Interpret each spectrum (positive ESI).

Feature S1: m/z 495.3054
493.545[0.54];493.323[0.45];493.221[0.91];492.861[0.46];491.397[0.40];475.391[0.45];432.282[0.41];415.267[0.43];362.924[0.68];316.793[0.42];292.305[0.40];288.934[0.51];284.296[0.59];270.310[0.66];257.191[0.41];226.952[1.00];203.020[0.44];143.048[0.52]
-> Tentative composition C29H45NaO3P+. This ion alone may not settle the call. Retention 10.1 min.

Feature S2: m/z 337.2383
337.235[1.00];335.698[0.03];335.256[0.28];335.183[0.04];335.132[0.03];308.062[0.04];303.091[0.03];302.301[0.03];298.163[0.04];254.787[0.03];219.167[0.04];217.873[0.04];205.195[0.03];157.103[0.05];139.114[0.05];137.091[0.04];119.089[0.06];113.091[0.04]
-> Tentative composition C18H34NaO4+. This ion alone may not settle the call. Retention 8.3 min.

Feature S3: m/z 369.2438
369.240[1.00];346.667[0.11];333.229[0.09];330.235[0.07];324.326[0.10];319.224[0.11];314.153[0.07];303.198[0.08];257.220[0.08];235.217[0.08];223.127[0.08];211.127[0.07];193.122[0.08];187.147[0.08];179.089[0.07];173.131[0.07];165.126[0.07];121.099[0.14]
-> Tentative composition C22H34NaO3+. This ion alone may not settle the call. Retention 7.1 min.

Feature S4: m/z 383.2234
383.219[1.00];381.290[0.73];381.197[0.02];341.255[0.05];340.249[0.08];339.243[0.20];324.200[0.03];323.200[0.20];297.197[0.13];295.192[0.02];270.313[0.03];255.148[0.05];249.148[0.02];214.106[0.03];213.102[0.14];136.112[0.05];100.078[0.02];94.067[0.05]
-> Tentative composition C22H32NaO4+. This scan alone may not settle the call. Retention 6.8 min.

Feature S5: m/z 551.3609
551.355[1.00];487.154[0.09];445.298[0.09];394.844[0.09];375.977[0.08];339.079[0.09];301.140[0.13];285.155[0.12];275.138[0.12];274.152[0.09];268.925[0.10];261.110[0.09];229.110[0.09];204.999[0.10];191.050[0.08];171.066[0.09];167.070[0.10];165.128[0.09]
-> Tentative composition C29H52NaO8+. This ion alone may not settle the call. Retention 6.4 min.

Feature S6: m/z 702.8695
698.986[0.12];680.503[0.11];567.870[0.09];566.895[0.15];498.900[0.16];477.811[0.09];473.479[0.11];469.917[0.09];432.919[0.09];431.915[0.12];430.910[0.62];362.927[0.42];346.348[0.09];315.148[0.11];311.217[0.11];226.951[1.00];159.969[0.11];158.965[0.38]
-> Likely salt cluster ion: C10H6O16F6Na9+. Retention 10.7 min.

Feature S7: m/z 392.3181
392.313[1.00] = precursor;375.308[0.05];374.302[0.19] = C24H40NO2+ (loss of H2O);290.211[0.03] = C18H28NO2+ (loss of C6H14O);276.190[0.04];262.179[0.03] = C16H24NO2+ (loss of C8H18O);253.171[0.02];250.178[0.17] = C15H24NO2+ (loss of C9H18O);249.207[0.04];237.147[0.03] = C14H21O3+ (loss of C10H21N);236.161[0.09];222.178[0.07];221.175[0.32];220.167[0.08] = C14H22NO+ (loss of C10H20O2);192.134[0.04];178.121[0.05] = C11H16NO+;164.105[0.02] = C10H14NO+;150.087[0.04]
-> Tentative composition C24H42NO3+. This scan alone may not settle the call. Retention 7.5 min.

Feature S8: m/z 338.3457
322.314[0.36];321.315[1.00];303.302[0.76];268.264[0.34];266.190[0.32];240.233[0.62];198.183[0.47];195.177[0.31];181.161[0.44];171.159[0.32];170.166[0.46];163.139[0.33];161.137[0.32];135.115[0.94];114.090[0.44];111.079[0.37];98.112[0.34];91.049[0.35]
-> Tentative composition C22H44NO+. This scan alone may not settle the call. Retention 10.1 min.

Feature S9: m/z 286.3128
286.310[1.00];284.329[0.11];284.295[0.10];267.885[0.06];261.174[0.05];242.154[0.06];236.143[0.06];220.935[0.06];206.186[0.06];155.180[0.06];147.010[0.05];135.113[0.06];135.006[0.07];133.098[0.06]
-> The ion is C18H40NO+. This scan alone may not settle the call. Retention 9.3 min.

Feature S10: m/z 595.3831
595.379[0.33] = precursor;515.321[0.07];397.233[0.08];372.216[0.08];354.070[0.06];335.741[0.08];321.241[0.11];318.217[0.15];318.112[0.07];317.209[1.00];317.112[0.14];315.186[0.07];314.185[0.08];313.124[0.07];302.143[0.17];301.140[0.23];218.099[0.06];183.099[0.08] = C8H16NaO3+
-> [M+Na]+ of C31H56O9; best candidate, uncertain: CCCCCCCCCc1ccc(OCCOCCOCCOCCOCCOCCOCCOCCO)cc1. This ion alone may not settle the call. Retention 6.3 min.

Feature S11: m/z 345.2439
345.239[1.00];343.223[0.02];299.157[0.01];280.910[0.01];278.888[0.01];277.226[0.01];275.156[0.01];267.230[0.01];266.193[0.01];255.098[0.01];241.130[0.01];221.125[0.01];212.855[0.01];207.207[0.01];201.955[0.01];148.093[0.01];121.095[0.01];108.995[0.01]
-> Tentative composition C22H33O3+. This scan alone may not settle the call. Retention 7.3 min.

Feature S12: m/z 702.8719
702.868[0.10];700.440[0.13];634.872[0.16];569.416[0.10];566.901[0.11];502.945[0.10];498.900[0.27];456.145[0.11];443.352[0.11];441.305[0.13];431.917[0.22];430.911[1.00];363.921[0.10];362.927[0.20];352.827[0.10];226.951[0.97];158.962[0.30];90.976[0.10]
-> Likely salt cluster ion: C10H6O16F6Na9+. This scan alone may not settle the call. Retention 10.7 min.

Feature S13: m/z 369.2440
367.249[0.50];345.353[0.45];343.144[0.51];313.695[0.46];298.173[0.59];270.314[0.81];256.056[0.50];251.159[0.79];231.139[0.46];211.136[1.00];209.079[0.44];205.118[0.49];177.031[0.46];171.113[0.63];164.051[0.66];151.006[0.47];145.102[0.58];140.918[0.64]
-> Tentative composition C22H34NaO3+. This ion alone may not settle the call. Retention 7.1 min.

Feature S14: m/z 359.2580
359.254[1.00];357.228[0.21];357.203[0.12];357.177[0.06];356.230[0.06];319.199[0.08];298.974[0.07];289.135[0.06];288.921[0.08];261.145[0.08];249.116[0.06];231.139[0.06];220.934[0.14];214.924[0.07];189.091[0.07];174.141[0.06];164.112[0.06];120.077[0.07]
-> Tentative composition C21H36NaO3+. This ion alone may not settle the call. Retention 8.5 min.

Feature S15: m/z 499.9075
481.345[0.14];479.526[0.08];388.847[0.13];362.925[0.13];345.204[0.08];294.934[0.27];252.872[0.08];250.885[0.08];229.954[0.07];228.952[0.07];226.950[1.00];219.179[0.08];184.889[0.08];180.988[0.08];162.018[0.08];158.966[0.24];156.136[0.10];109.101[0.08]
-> Reads as inorganic or metal-containing ion. This scan alone may not settle the call. Retention 10.8 min.

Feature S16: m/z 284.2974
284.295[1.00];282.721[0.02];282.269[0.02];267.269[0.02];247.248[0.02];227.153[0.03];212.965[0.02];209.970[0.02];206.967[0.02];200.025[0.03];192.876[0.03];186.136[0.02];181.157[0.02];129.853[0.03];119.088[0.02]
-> The ion is C18H38NO+. This scan alone may not settle the call. Retention 10.2 min.

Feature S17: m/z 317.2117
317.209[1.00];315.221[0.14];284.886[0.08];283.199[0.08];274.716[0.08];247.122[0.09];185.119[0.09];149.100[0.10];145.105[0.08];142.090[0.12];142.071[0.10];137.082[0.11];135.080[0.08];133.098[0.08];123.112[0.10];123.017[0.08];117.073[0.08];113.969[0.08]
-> Tentative composition C20H29O3+. Retention 7.0 min.

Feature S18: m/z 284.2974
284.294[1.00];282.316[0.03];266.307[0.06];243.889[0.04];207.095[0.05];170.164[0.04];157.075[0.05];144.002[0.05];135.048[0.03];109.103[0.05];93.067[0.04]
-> Tentative composition C18H38NO+. This scan alone may not settle the call. Retention 10.4 min.

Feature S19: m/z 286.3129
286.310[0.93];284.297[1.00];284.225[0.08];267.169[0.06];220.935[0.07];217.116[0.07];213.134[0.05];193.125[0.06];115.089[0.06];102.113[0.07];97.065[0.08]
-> The ion is C18H40NO+. This scan alone may not settle the call. Retention 8.9 min.

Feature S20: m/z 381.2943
381.290[1.00] = precursor;379.238[0.04];341.204[0.04];340.246[0.09];339.244[0.35] = C22H31N2O+ (loss of C3H6);323.195[0.09];301.137[0.05];298.198[0.04];297.197[0.18] = C19H25N2O+ (loss of C6H12);267.735[0.03];256.152[0.06];255.149[0.40] = C16H19N2O+ (loss of C9H18);254.143[0.04];214.102[0.12];213.102[0.35] = C13H13N2O+ (loss of C12H24);136.111[0.13] = C9H14N+;120.048[0.04];94.063[0.13] = C6H8N+
-> Tentative composition C25H37N2O+. This scan alone may not settle the call. Retention 6.8 min.

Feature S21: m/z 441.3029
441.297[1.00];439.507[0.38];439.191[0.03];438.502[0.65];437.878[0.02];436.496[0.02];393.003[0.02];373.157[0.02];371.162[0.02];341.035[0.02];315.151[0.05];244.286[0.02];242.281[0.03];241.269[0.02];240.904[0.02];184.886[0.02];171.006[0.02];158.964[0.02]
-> Tentative composition C26H42NaO4+. This scan alone may not settle the call. Retention 10.8 min.

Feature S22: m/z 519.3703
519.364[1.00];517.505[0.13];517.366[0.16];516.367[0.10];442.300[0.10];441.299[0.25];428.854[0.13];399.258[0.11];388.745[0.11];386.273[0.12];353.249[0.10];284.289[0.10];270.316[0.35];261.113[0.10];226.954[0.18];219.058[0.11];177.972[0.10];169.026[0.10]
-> Tentative composition C29H52NaO6+. This scan alone may not settle the call. Retention 11.0 min.

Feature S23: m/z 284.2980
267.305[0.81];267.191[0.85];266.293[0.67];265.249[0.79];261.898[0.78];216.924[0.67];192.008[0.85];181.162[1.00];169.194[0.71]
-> Tentative composition C18H38NO+. This scan alone may not settle the call. Retention 10.3 min.

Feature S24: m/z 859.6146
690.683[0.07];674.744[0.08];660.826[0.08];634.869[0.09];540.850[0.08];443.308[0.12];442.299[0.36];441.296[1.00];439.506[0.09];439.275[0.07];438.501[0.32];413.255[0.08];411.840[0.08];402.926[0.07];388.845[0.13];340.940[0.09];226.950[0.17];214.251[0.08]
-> The ion is C52H84NaO8+. This scan alone may not settle the call. Some main peaks are unassigned, so the spectrum may be mixed. Retention 10.7 min.

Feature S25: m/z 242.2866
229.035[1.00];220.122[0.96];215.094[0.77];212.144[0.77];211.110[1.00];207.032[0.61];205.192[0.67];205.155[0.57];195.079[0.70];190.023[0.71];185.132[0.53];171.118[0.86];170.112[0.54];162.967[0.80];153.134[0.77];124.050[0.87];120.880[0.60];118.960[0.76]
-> Tentative composition C16H36N+. This scan alone may not settle the call. Retention 5.5 min.

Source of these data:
Species: Cyanobacteria
Mass spectrometer: maXis
Preparation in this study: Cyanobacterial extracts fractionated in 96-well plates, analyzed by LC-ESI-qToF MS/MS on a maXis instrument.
Method: LC-ESI-qToF MS/MS, maXis
Data set: Cyanobacteria
